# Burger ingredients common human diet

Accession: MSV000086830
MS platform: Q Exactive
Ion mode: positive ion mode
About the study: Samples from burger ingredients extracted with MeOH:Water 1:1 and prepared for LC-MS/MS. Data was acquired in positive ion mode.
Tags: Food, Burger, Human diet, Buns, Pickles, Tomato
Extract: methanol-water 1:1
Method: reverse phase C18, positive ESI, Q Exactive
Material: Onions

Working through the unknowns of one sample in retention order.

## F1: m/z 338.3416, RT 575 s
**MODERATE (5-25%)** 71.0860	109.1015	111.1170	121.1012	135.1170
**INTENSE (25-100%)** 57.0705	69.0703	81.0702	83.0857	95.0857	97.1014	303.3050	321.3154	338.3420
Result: C22H44NO+; most likely C22H43NO as [M+H]+. No structure assigned. Confidence 0.95.
Fragment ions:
  338.3420 C22H44NO+ precursor
  321.3154 C22H41O+ (NH3 lost)
  303.3050 C22H39+ (H2O + NH3 lost)
  135.1170 C10H15+
  121.1012 C9H13+
  111.1170 C8H15+
  109.1015 C8H13+
  97.1014 C7H13+
  95.0857 C7H11+
  83.0857 C6H11+
  81.0702 C6H9+
  71.0860 C5H11+
  69.0703 C5H9+
  57.0705 C4H9+

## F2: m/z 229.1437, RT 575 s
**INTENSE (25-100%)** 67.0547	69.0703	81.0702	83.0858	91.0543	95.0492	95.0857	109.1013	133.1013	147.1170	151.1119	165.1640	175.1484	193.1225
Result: Probably FA 12:2;O2, C12H20O4, as [M+H]+. Confidence 0.73.
Fragment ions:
  193.1225 C12H17O2+ (2 H2O lost)
  151.1119 C10H15O+ (C2H6O3 lost)
  147.1170 C11H15+ (CH6O4 lost)
  133.1013 C10H13+ (C2H8O4 lost)
  109.1013 C8H13+
  95.0857 C7H11+
  95.0492 C6H7O+
  91.0543 C7H7+
  83.0858 C6H11+
  81.0702 C6H9+
  69.0703 C5H9+
  67.0547 C5H7+

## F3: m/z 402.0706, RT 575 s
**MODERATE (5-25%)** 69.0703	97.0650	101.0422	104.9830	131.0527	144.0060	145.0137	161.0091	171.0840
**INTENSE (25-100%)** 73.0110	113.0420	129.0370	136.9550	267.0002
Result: Low-mass fragments fit 145.0137 C5H5O5+, 97.0650 C6H9O+, 69.0703 C5H9+. No confident formula. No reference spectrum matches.

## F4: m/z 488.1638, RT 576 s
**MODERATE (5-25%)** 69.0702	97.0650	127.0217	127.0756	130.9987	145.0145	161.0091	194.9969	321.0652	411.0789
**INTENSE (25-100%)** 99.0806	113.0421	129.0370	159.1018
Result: Low-mass fragments fit 159.1018 C8H15O3+, 127.0756 C7H11O2+, 99.0806 C6H11O+, 97.0650 C6H9O+, 69.0702 C5H9+. No confident formula. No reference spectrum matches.

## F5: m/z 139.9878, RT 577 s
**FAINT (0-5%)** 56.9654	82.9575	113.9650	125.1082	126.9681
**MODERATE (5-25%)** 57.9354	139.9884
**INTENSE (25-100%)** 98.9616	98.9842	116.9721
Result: Likely inorganic or metal-containing ion. Confidence 0.80.

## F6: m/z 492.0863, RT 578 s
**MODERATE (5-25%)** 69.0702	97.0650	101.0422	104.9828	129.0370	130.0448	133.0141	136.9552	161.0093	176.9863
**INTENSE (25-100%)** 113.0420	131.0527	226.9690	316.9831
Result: Low-mass fragments fit 97.0650 C6H9O+, 69.0702 C5H9+. No confident formula. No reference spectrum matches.

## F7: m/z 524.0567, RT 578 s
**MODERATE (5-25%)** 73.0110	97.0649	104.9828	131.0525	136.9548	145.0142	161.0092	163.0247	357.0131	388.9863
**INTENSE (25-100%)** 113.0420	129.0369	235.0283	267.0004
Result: Low-mass fragments fit 97.0649 C6H9O+. No confident formula. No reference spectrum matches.

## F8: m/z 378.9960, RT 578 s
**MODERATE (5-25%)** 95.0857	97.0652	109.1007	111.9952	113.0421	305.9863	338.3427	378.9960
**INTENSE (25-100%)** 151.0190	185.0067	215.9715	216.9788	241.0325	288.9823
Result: Low-mass fragments fit 109.1007 C8H13+, 97.0652 C6H9O+, 95.0857 C7H11+. No confident formula. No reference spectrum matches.
